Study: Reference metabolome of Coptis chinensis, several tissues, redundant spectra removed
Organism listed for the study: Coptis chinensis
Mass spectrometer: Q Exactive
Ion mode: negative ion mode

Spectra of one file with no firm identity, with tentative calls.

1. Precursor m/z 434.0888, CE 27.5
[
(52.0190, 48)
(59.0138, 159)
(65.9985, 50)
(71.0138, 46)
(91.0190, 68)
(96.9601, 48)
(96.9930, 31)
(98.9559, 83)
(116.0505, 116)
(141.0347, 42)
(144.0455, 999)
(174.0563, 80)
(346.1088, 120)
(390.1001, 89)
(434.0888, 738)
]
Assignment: Formula candidates: C23H16NO8- (88% of fragment height). Under C23H16NO8-: assigned ions: 390.1001 C22H16NO6-, 346.1088 C21H16NO4-, 174.0563 C10H8NO2-, 144.0455 C9H6NO-, 116.0505 C8H6N-, 71.0138 C3H3O2-, 65.9985 C3NO-, 59.0138 C2H3O2-, 52.0190 C3H2N-.

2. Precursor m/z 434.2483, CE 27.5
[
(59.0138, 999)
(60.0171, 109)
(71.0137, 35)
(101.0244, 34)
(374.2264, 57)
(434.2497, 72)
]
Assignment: Small ions: 59.0138 C2H3O2-. Formula candidates: C23H36N3O3S- (82% of fragment height).

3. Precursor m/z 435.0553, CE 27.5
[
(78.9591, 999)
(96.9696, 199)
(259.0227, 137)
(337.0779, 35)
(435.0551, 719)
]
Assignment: Neutral losses: C6H8O6 to 259.0227. Formula candidates: C12H20O15P- (95% of fragment height). The first would be C12H21O15P as [M-H]-. Under C12H20O15P-: main product ions: 259.0227 C6H12O9P-, 96.9696 H2O4P-, 78.9591 O3P-.

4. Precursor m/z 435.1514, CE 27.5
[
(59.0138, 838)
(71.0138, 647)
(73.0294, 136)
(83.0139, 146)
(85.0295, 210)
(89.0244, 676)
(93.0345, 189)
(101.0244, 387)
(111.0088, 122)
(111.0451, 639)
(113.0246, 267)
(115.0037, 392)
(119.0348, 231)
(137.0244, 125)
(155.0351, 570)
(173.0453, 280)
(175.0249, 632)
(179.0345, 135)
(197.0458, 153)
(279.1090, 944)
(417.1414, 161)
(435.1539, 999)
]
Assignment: Neutral losses: H2O to 417.1414, C12H20O10 to 111.0451. Formula candidates: C18H27O12- (100% of fragment height). Under C18H27O12-: fragment formulas: 417.1414 C18H25O11-, 279.1090 C11H19O8-, 197.0458 C9H9O5-, 179.0345 C9H7O4-, 175.0249 C6H7O6-, 173.0453 C7H9O5-, 155.0351 C7H7O4-, 137.0244 C7H5O3-, 119.0348 C4H7O4-, 115.0037 C4H3O4-, 113.0246 C5H5O3-, 111.0451 C6H7O2-, 111.0088 C5H3O3-, 101.0244 C4H5O3-, 93.0345 C6H5O-, 89.0244 C3H5O3-, 85.0295 C4H5O2-, 83.0139 C4H3O2-, 73.0294 C3H5O2-, 71.0138 C3H3O2-, 59.0138 C2H3O2-.

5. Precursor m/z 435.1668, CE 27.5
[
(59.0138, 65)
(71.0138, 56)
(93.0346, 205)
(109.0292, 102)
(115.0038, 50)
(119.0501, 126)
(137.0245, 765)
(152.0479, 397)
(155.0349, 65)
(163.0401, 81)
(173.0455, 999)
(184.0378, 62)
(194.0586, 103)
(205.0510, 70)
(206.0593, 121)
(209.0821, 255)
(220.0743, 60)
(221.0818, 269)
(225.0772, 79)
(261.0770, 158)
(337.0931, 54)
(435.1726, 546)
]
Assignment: Formula candidates: C22H27O9- (100% of fragment height). The first would be C22H28O9 as [M-H]-. Under C22H27O9-: fragments: 337.0931 C16H17O8-, 261.0770 C14H13O5-, 225.0772 C11H13O5-, 221.0818 C12H13O4-, 209.0821 C11H13O4-, 205.0510 C11H9O4-, 173.0455 C7H9O5-, 163.0401 C9H7O3-, 155.0349 C7H7O4-, 137.0245 C7H5O3-, 119.0501 C8H7O-, 115.0038 C4H3O4-, 109.0292 C6H5O2-, 93.0346 C6H5O-, 71.0138 C3H3O2-, 59.0138 C2H3O2-.

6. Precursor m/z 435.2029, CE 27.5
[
(59.0139, 40) "C2H3O2-"
(71.0502, 169) "C4H7O-"
(73.0295, 223) "C3H5O2-"
(87.0087, 107) "C3H3O3-"
(95.0502, 98) "C6H7O-"
(101.0244, 119) "C4H5O3-"
(109.0659, 88) "C7H9O-"
(113.0244, 73) "C5H5O3-"
(135.0818, 46) "C9H11O-"
(152.9959, 60)
(165.0918, 90) "C10H13O2-"
(189.1285, 172) "C13H17O-"
(205.1595, 100) "C14H21O-"
(233.1188, 74) "C14H17O3-"
(243.1757, 109) "C17H23O-"
(249.1502, 150) "C15H21O3-"
(287.1656, 490) "C18H23O3-"
(305.1762, 999) "C18H25O4-"
(373.2025, 64) "C22H29O5-"
(417.1892, 72)
(435.1993, 304) "C23H31O8- (precursor)"
]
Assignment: Ion C23H31O8-, likely [M-H]- of C23H32O8; structure open.

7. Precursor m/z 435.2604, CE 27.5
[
(59.0138, 999) "C2H3O2-"
(71.0138, 54) "C3H3O2-"
(73.0295, 37)
(101.0245, 84) "C4H5O3-"
(113.0241, 42) "C5H5O3-"
(375.2398, 133) "C19H35O7-"
]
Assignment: Best ion formula, uncertain: C21H39O9-.
Candidates for C19H36O7 [M+CH3COO]-, with the chance of each: CC(CCC1C(C)CC(O)CC1(C)C)OC1OC(CO)C(O)C(O)C1O, p=0.06; CC(O)CCC1C(C)CC(OC2OC(CO)C(O)C(O)C2O)CC1(C)C, p=0.05; none of these, p=0.89

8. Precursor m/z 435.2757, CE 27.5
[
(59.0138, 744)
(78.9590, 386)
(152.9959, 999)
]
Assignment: Ion formula C25H39O6-; adduct and structure open. Much of the strong signal is not assigned to this ion.

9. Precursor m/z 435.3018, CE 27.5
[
(78.9591, 69)
(116.0505, 999) "C8H6N-"
(152.9959, 159)
(173.0719, 116) "C10H9N2O-"
(435.3021, 752) "C28H39N2O2- (precursor)"
]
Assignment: [M-H]- of C28H40N2O2; a weak lead is N-[2-(1H-indol-3-yl)-2-oxoethyl]octadeca-9,12-dienamide, CCCCCC=CCC=CCCCCCCCC(=O)NCC(=O)c1c[nH]c2ccccc12 or something close to it. Likely class: Indoles and derivatives.
Candidates for C28H40N2O2 [M-H]-, with the chance of each: N-[2-(1H-indol-3-yl)-2-oxoethyl]octadeca-9,12-dienamide, CCCCCC=CCC=CCCCCCCCC(=O)NCC(=O)c1c[nH]c2ccccc12, p=0.40; N-[2-(1H-indol-2-yl)-2-oxoethyl]octadeca-9,12-dienamide, CCCCCC=CCC=CCCCCCCCC(=O)NCC(=O)c1cc2ccccc2[nH]1, p=0.24; none of these, p=0.36

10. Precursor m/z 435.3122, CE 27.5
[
(78.9591, 48)
(96.9598, 54)
(152.9960, 67)
(277.2175, 999) "C18H29O2-"
(391.2841, 49) "C24H39O4-"
]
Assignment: Best ion formula, uncertain: C26H43O5-.

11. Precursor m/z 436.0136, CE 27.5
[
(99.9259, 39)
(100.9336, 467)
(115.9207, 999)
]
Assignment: Likely inorganic or metal-containing ion.

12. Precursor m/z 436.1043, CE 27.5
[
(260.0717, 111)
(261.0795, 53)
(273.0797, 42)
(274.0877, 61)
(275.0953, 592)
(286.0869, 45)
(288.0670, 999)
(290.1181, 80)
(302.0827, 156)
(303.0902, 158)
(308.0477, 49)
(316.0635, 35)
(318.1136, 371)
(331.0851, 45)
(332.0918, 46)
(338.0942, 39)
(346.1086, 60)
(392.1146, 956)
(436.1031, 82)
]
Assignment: Neutral losses: CO2 to 392.1146, C6H8O6 to 260.0717. Formula candidates: C23H18NO8- (95% of fragment height). The first would be C23H19NO8 as [M-H]-. Under C23H18NO8-: fragments: 392.1146 C22H18NO6-, 346.1086 C21H16NO4-, 332.0918 C20H14NO4-, 318.1136 C20H16NO3-, 302.0827 C19H12NO3-, 290.1181 C19H16NO2-, 288.0670 C18H10NO3-, 286.0869 C19H12NO2-, 274.0877 C18H12NO2-, 260.0717 C17H10NO2-.

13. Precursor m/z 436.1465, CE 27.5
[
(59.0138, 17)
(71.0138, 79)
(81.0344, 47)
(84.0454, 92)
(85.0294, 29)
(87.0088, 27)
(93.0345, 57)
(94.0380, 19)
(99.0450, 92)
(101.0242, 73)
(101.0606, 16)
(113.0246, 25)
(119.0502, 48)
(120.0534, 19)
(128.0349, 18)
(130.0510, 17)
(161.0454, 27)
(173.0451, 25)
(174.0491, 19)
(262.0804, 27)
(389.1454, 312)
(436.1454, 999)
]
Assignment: Small ions: 130.0510 C5H8NO3-, 128.0349 C5H6NO3-, 113.0246 C5H5O3-, 101.0242 C4H5O3-, 99.0450 C5H7O2-, 93.0345 C6H5O-, 87.0088 C3H3O3-, 85.0294 C4H5O2-, 84.0454 C4H6NO-, 81.0344 C5H5O-, 71.0138 C3H3O2-, 59.0138 C2H3O2-.

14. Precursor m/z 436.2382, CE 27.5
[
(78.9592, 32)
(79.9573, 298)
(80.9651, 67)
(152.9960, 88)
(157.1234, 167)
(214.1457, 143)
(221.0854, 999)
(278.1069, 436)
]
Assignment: Small ions: 157.1234 C9H17O2-. Formula candidates: C20H38NO7S- (78% of fragment height).

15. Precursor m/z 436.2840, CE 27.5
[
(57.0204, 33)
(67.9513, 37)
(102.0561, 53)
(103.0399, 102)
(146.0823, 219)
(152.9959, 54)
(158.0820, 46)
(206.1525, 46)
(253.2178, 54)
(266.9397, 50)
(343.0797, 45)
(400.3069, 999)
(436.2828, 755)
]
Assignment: Neutral losses: HCl to 400.3069. Small ions: 146.0823 C6H12NO3-, 103.0399 C4H7O3-, 102.0561 C4H8NO2-.

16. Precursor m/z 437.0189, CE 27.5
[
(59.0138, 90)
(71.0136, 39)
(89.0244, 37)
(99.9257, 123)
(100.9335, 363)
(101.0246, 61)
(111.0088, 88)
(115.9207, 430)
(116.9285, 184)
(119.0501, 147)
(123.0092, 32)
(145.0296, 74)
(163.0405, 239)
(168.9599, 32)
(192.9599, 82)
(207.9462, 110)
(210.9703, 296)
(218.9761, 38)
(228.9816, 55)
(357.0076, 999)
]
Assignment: Small ions: 111.0088 C5H3O3-, 101.0246 C4H5O3-, 59.0138 C2H3O2-.

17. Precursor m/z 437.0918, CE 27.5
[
(75.0088, 45) "C2H3O3-"
(79.9574, 63)
(96.9601, 999) "HO4S-"
(437.0918, 515) "C20H21O9S- (precursor)"
]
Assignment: Ion C20H21O9S-, likely [M-H]- of C20H22O9S; structure open.
Candidates for C20H22O9S [M-H]-, with the chance of each: COc1cc(C2Oc3c(OC)cc(C=CCO)cc3C2COS(=O)(=O)O)ccc1O (in silico), p=0.11; COc1cc2ccc1Oc1cc(ccc1O)C(O)CC(=O)CCCC2OS(=O)(=O)O, p=0.03; COc1cc(C2Oc3c(OC)cc(C4(O)CC4)cc3C2COS(=O)(=O)O)ccc1O (in silico), p=0.03; none of these, p=0.83

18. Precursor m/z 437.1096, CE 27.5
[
(177.0194, 999) "C9H5O4-"
(437.1094, 190) "C20H21O11- (precursor)"
]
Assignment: Ion C20H21O11-, likely [M-H]- of C20H22O11; structure open.

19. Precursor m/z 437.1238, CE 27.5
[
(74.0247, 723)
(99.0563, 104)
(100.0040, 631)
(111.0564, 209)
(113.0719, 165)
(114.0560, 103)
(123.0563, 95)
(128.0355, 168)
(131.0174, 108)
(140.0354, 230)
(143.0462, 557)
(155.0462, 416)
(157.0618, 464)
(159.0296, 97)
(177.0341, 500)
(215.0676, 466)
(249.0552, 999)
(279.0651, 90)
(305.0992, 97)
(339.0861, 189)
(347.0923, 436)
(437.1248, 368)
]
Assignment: Small ions: 157.0618 C6H9N2O3-, 155.0462 C6H7N2O3-, 143.0462 C5H7N2O3-, 140.0354 C6H6NO3-, 128.0355 C5H6NO3-, 123.0563 C6H7N2O-, 114.0560 C5H8NO2-, 113.0719 C5H9N2O-, 111.0564 C5H7N2O-, 100.0040 C3H2NO3-, 99.0563 C4H7N2O-, 74.0247 C2H4NO2-. Formula candidates: C16H25N2O10S- (100% of fragment height).

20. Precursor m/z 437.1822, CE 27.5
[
(59.0140, 72) "C2H3O2-"
(71.0139, 34)
(89.0245, 36)
(133.0293, 43) "C8H5O2-"
(134.0372, 108) "C8H6O2-•"
(160.0166, 547)
(175.0399, 999) "C10H7O3-"
(193.0504, 58) "C10H9O4-"
(437.1817, 835) "C22H29O9- (precursor)"
]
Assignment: Ion C22H29O9-, likely [M-H]- of C22H30O9; structure open.

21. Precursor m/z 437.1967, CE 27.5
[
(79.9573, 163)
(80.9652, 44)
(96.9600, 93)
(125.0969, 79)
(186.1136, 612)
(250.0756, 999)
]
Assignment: Formula candidates: C18H33N2O8S- (97% of fragment height). Under C18H33N2O8S-: fragments: 250.0756 C9H16NO5S-, 186.1136 C9H16NO3-, 125.0969 C8H13O-, 96.9600 HO4S-, 80.9652 HO3S-.

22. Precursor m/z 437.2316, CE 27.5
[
(78.9590, 430) "O3P-"
(96.9693, 48) "H2O4P-"
(152.9958, 999) "C3H6O5P-"
(437.2303, 491) "C20H38O8P- (precursor)"
]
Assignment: Ion C20H38O8P-, likely [M-H]- of C20H39O8P; structure open. Likely class: Glycerophospholipids.
